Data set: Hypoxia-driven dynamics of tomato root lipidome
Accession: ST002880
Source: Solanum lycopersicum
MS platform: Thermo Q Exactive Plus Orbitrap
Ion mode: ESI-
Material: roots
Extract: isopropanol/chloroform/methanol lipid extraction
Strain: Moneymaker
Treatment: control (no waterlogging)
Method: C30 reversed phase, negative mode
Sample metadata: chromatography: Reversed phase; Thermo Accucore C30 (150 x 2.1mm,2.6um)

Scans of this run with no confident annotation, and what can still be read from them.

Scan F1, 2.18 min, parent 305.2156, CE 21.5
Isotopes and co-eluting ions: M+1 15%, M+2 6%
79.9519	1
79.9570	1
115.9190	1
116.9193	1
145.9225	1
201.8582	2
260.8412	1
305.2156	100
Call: The ion is C16H33O3S-. This scan alone may not settle the call.

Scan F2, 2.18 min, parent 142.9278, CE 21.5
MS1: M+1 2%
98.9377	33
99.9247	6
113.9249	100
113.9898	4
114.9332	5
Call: Likely inorganic or metal-containing ion.

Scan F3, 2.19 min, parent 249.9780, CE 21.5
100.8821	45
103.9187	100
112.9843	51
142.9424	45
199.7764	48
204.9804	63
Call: Likely inorganic or metal-containing ion. The spectrum may be mixed.

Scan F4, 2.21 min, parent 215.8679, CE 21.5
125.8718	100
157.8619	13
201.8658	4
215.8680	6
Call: Likely inorganic or metal-containing ion.

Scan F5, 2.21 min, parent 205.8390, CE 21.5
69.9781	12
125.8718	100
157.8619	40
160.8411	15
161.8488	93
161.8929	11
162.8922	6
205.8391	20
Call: Likely inorganic or metal-containing ion.

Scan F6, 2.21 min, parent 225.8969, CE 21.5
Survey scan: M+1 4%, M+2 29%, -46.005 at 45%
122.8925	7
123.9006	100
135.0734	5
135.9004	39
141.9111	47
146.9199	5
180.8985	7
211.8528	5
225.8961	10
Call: Likely inorganic or metal-containing ion.

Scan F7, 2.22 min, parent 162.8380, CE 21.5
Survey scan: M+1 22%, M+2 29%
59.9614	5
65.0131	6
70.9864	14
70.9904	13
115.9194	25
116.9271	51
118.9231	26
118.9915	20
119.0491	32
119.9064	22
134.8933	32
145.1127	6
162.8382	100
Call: Likely inorganic or metal-containing ion.

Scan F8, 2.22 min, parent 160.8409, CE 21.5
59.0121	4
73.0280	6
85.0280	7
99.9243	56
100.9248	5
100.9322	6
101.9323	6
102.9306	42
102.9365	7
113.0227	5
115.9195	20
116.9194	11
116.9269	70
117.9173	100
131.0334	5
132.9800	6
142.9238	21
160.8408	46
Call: Likely inorganic or metal-containing ion. The spectrum may be mixed.

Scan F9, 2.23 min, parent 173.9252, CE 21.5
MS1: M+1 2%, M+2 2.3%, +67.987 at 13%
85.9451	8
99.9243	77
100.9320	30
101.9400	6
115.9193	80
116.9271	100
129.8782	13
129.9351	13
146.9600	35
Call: Likely inorganic or metal-containing ion.

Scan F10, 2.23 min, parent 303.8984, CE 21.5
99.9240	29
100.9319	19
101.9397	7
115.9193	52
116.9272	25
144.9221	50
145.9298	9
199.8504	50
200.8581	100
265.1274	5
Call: Likely inorganic or metal-containing ion.

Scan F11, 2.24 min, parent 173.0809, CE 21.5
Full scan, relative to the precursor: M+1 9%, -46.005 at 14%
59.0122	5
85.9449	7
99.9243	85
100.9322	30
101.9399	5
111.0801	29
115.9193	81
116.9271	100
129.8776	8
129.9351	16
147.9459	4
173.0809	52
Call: Likely inorganic or metal-containing ion.

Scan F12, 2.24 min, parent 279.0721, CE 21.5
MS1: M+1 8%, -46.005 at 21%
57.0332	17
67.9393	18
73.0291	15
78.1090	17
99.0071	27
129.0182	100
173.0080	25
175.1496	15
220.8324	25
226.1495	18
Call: The ion is C10H15O9-. This scan alone may not settle the call.

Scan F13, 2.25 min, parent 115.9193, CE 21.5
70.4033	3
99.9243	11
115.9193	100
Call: Likely inorganic or metal-containing ion. This scan alone may not settle the call.

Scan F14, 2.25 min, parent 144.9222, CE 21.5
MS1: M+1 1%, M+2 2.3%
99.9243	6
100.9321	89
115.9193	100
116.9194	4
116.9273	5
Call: Likely inorganic or metal-containing ion.

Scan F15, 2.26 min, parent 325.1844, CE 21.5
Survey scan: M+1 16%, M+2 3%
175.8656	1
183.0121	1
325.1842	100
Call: C18H29O3S-; most likely C18H30O3S as [M-H]-. No structure assigned.
